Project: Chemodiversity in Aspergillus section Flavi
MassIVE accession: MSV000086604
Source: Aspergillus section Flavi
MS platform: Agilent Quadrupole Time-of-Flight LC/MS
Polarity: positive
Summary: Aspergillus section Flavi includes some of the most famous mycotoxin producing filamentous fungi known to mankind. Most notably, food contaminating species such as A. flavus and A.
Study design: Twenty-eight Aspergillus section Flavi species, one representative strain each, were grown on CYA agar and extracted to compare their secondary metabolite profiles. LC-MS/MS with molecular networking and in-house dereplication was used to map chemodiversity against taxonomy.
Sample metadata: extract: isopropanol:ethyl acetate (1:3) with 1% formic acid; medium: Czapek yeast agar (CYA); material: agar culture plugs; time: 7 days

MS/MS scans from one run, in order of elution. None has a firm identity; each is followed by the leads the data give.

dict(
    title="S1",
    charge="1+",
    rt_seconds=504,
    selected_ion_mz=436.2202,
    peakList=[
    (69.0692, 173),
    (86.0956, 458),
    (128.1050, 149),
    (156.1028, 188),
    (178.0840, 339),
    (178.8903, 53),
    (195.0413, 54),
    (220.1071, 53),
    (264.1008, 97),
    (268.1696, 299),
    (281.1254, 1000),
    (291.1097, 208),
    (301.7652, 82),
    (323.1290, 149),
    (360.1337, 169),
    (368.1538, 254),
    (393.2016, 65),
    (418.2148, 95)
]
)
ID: Tentative composition C23H31N3NaO4+. A better scan would help confirm this.

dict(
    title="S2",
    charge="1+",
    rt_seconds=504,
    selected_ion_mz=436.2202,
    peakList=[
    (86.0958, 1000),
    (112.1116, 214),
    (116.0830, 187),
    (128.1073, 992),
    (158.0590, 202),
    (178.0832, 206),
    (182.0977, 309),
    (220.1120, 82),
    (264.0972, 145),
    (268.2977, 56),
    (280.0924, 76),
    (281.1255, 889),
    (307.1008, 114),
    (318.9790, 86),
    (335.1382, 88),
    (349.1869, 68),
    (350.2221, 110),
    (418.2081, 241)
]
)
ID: Losses from the precursor: H2O to 418.2081. Tentative composition C23H31N3NaO4+. A better scan would help confirm this.

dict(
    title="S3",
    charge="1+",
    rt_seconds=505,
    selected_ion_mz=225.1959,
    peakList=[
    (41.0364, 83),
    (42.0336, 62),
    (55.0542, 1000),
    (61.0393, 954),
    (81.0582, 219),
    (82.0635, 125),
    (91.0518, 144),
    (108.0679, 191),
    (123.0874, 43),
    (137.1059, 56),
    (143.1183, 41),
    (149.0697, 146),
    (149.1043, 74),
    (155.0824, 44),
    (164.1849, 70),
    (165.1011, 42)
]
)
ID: [M+H]+ of C13H24N2O, probably Dicyclohexylurea, O=C(NC1CCCCC1)NC1CCCCC1. A better scan would help confirm this.
Candidates for C13H24N2O [M+H]+, with the chance of each: Dicyclohexylurea, O=C(NC1CCCCC1)NC1CCCCC1 (0.81); none of these (0.19)

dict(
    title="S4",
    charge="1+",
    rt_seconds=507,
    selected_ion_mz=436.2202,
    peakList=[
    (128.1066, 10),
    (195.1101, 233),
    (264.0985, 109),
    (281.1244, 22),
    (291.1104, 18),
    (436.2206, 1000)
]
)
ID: Tentative composition C23H31N3NaO4+. A better scan would help confirm this.

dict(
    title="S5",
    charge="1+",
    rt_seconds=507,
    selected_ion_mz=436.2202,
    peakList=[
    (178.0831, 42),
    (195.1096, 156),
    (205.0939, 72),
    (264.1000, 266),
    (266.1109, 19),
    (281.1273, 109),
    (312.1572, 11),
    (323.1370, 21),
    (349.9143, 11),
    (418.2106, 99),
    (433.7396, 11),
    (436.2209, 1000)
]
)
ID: Tentative composition C23H31N3NaO4+. A better scan would help confirm this.

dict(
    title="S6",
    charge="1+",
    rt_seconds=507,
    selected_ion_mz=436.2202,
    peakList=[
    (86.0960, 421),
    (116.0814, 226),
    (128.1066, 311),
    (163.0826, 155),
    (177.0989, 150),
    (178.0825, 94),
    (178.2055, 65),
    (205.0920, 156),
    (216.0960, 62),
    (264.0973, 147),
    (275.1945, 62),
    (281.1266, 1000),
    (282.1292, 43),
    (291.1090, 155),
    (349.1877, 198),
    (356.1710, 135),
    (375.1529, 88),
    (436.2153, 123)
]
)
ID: Tentative composition C23H31N3NaO4+. A better scan would help confirm this.

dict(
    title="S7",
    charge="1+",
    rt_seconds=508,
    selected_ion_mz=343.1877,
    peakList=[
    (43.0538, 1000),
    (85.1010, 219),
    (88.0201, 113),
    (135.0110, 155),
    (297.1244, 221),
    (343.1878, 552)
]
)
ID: By mass alone: 85.1010 C6H13+, 43.0538 C3H7+.

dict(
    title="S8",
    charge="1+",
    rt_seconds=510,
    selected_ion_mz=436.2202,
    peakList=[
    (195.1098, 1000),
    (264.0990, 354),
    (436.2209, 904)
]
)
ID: Tentative composition C23H31N3NaO4+. A better scan would help confirm this.

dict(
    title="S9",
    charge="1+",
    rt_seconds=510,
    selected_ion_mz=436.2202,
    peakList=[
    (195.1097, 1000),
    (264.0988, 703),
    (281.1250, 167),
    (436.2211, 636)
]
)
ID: Tentative composition C23H31N3NaO4+. A better scan would help confirm this.

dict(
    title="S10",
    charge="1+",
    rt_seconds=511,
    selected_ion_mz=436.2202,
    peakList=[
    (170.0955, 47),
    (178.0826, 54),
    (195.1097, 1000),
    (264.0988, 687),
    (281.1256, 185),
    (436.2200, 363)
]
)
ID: Tentative composition C23H31N3NaO4+. A better scan would help confirm this.

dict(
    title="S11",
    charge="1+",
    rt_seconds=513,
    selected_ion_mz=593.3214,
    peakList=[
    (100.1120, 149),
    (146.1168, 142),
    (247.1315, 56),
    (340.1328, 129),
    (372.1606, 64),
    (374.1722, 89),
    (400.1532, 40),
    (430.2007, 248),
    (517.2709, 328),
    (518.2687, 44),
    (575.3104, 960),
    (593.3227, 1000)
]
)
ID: Losses from the precursor: H2O to 575.3104. Tentative composition C34H45N2O7+. A better scan would help confirm this.

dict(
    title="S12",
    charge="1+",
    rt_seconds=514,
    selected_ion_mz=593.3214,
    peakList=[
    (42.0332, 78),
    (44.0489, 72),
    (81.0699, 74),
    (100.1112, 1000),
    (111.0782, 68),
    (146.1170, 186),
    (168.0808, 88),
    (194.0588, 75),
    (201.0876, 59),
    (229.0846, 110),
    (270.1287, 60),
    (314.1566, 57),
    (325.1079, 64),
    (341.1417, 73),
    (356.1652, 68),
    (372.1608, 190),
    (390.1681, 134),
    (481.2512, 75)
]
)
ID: Tentative composition C34H45N2O7+.

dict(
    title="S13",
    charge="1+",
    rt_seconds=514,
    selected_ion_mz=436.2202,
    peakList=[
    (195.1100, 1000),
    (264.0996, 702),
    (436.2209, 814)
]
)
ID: Tentative composition C23H31N3NaO4+. A better scan would help confirm this.

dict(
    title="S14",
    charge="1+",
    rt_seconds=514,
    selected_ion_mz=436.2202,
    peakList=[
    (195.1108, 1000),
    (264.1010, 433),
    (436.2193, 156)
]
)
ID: Tentative composition C23H31N3NaO4+. A better scan would help confirm this.

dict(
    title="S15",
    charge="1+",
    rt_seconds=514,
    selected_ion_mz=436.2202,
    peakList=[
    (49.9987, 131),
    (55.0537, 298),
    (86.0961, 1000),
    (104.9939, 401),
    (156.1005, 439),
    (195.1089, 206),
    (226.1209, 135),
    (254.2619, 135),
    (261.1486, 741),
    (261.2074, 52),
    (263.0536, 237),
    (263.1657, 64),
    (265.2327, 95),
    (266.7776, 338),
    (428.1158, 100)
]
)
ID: Tentative composition C23H31N3NaO4+. A better scan would help confirm this.
